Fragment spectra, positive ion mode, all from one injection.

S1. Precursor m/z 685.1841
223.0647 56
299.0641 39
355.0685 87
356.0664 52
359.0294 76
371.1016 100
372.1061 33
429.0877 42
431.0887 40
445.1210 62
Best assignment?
Formula: undetermined. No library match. It comes off at 11.8 min.

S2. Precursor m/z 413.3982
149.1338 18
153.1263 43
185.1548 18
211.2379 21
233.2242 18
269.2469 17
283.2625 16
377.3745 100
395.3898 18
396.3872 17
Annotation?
Best ion formula, uncertain: C26H53O3+. Class: Fatty Acyls. (p = 0.88). It comes off at 12.0 min.
Assigned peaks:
- m/z 153.1263 C10H17O+
- m/z 377.3745 C26H49O+

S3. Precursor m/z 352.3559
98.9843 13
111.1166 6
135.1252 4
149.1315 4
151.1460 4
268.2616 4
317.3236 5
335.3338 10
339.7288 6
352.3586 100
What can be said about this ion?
Small ions: 149.1315 C11H17+, 111.1166 C8H15+. Formula: undetermined. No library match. It comes off at 12.0 min.

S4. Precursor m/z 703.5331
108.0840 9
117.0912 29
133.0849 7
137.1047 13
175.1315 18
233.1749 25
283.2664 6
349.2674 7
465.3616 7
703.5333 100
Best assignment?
Small ions: 133.0849 C6H13O3+. Commonly read as 133.0849 (polyethylene glycol unit), though other structures fit. Formula: undetermined. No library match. It comes off at 12.0 min.

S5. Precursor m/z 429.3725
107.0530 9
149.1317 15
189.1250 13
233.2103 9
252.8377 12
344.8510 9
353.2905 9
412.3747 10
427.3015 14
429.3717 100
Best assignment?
Best ion formula, uncertain: C29H49O2+. It comes off at 12.1 min.

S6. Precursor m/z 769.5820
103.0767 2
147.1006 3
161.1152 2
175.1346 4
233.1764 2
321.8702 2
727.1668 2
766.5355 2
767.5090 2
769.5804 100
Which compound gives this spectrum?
Small ions: 147.1006 C7H15O3+. Formula: undetermined. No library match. It comes off at 12.2 min.

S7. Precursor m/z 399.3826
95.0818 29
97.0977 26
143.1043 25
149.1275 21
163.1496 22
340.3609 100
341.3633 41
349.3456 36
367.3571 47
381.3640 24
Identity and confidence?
Best ion formula, uncertain: C25H51O3+. Some main peaks are unassigned, so the spectrum may be mixed. It comes off at 12.4 min.

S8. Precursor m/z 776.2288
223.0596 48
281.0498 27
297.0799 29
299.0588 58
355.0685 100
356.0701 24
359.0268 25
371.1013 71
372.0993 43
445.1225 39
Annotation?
Formula: undetermined. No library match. It comes off at 12.4 min.

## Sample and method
Organism listed for the study: Sediment community
Mass spectrometer: maXis
Study design: Standards and controls accompanying a study of the metabolome of Belizean sediment. The runs include pure compound standards, a resin blank and sediment extracts made with different solvents.
Extract: methanol
Method: maXis
Material: sediment extract
Dataset: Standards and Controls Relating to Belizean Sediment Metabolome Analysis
Keywords: Sediment metabolome
Repository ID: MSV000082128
